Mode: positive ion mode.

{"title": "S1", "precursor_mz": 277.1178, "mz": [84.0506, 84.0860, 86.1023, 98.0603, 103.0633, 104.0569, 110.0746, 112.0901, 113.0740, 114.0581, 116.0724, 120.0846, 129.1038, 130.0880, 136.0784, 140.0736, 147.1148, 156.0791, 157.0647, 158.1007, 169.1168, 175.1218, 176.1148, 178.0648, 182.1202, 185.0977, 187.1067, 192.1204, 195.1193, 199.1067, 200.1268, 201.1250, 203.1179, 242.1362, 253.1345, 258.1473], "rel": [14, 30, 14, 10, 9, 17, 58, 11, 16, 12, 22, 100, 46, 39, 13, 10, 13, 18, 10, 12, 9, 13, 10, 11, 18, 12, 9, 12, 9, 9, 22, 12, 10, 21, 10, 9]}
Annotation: Ion formula probably C14H17N2O4+. This ion alone may not settle the call. Much of the strong signal is not assigned to this ion. RT 144 s.

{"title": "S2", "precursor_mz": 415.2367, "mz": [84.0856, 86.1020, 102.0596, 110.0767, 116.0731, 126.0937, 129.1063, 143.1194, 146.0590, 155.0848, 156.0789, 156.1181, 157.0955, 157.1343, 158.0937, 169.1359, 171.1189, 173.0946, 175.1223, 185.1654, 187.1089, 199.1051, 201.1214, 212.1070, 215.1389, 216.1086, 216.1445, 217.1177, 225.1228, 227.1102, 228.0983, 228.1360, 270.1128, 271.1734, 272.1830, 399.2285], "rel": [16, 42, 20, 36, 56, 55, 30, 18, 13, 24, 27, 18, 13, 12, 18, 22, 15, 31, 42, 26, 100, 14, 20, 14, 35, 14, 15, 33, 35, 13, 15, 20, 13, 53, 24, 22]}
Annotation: Fragments with one fitting formula: 157.1343 C8H17N2O+, 155.0848 C12H11+. RT 135 s.

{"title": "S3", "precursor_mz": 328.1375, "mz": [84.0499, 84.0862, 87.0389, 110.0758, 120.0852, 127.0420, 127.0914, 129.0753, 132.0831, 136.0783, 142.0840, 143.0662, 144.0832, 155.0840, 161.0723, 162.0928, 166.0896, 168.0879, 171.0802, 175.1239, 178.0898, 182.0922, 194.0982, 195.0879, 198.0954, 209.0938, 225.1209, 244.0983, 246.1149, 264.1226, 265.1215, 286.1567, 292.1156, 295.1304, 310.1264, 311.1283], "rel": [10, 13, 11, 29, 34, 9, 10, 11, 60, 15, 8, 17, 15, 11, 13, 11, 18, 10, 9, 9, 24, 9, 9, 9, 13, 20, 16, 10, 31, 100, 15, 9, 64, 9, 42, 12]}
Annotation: Main product ions: 264.1226 C14H18NO4+, 171.0802 C12H11O+. Ion C15H22NO7+, likely [M+H]+ of C15H21NO7; structure open. RT 63 s.

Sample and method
Source: Mus musculus
MS platform: maXis 4G
Study design: Mice were gavaged with vehicle or bile acids (glycocholic, taurocholic, a mix of novel phenylalanocholic, leucocholic and tyrosocholic acids, and PLT). Feces, blood and gut and liver tissues were sampled to follow bile acid metabolism and distribution.
Sample: extract: methanol-water (7:3); treatment: glycocholic acid gavage; material: duodenum
Dataset: Bile acids gavage experiment
Accession: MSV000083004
